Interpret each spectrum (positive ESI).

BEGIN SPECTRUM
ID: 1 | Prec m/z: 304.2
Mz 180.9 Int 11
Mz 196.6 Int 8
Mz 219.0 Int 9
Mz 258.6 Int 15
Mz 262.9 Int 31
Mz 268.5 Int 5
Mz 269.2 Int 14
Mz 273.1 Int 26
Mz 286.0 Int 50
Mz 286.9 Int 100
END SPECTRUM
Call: Ion formula probably C14H26NO6+. The call may need more than this one scan. RT 42.1 min. Collision energy 35.

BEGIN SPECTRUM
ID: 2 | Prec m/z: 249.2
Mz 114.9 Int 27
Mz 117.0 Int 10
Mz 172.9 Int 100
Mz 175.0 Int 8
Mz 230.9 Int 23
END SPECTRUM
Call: Ion formula probably C13H29O4+. The call may need more than this one scan. RT 41.5 min. Collision energy 35.

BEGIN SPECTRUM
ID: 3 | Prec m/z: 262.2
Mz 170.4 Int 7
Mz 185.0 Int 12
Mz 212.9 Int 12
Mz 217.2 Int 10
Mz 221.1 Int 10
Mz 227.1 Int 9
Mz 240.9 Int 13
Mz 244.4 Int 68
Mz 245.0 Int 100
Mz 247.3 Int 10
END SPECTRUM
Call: Ion formula probably C12H24NO5+. The call may need more than this one scan. RT 41.6 min. Collision energy 35.

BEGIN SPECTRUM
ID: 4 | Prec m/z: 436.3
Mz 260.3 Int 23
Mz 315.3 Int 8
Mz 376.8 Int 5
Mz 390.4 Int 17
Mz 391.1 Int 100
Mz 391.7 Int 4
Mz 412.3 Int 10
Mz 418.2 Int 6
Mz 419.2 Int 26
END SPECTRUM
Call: Ion formula probably C26H46NO4+. The call may need more than this one scan. RT 40.9 min. Collision energy 35.

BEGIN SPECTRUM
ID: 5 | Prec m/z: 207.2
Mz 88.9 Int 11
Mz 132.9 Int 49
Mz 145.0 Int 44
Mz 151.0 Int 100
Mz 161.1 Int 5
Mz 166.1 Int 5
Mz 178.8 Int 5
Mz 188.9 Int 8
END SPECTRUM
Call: Ion formula probably C10H23O4+. The call may need more than this one scan. RT 40.5 min. Collision energy 35.

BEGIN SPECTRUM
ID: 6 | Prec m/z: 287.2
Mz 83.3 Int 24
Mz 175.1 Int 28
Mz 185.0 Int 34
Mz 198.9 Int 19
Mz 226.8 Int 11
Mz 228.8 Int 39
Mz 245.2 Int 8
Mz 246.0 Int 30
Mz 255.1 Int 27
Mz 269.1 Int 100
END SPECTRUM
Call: Ion formula probably C16H31O4+. The call may need more than this one scan. RT 43.5 min. Collision energy 35.

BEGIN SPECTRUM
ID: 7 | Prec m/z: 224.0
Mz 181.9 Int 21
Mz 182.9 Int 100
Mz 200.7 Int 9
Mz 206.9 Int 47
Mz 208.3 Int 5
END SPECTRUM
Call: Reads as inorganic or metal-containing ion. A better scan would help confirm this. Confidence 0.77. The spectrum may be mixed. RT 51.5 min. Collision energy 35.

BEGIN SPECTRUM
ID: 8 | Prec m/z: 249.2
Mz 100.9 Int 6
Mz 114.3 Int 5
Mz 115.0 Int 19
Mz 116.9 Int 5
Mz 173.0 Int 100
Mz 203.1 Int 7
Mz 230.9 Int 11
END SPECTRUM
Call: Ion formula probably C13H29O4+. The call may need more than this one scan. RT 39.8 min. Collision energy 35.

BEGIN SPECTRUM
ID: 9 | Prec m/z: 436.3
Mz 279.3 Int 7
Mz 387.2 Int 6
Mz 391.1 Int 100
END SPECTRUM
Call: Ion formula probably C26H46NO4+. The call may need more than this one scan. RT 41.4 min. Collision energy 35.

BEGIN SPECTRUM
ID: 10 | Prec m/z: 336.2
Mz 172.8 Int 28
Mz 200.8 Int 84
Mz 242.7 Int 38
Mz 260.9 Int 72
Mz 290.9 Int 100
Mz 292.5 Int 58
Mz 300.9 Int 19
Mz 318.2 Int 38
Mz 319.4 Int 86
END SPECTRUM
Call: Ion formula probably C16H26N5O3+. The call may need more than this one scan. RT 46.6 min. Collision energy 35.

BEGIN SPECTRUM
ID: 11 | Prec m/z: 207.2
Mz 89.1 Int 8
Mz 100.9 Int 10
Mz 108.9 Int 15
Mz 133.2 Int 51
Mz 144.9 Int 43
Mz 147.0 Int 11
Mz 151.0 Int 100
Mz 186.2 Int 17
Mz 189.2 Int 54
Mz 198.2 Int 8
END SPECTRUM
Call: Ion formula probably C10H23O4+. The call may need more than this one scan. RT 48.0 min. Collision energy 35.

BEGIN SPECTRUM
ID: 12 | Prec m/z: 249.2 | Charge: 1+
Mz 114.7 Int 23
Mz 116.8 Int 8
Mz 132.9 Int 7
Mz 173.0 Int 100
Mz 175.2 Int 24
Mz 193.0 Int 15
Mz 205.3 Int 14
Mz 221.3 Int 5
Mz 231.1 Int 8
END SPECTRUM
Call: Ion formula probably C13H29O4+. The call may need more than this one scan. The spectrum may be mixed. RT 40.7 min. Collision energy 35.

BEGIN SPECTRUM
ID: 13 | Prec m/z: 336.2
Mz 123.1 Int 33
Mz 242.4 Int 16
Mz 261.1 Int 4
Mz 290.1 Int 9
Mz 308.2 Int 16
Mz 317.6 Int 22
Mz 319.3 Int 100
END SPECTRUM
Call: Ion formula probably C15H30NO7+. The call may need more than this one scan. RT 46.2 min. Collision energy 35.

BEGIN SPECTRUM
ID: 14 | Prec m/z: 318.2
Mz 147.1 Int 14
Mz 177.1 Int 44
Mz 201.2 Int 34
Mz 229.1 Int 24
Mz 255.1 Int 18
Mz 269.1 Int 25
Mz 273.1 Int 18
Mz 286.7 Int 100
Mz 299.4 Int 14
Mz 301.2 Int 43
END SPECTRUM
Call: Ion formula probably C15H28NO6+. The call may need more than this one scan. RT 42.2 min. Collision energy 35.

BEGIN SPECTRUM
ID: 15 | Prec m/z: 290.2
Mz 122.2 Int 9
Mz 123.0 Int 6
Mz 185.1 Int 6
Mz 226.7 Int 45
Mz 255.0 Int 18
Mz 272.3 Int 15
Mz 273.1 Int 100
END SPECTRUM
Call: Ion formula probably C13H24NO6+. The call may need more than this one scan. RT 43.1 min. Collision energy 35.

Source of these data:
Acquired on: LTQ-FT (Thermo Fisher Scientific)
This injection: blank or medium control
Data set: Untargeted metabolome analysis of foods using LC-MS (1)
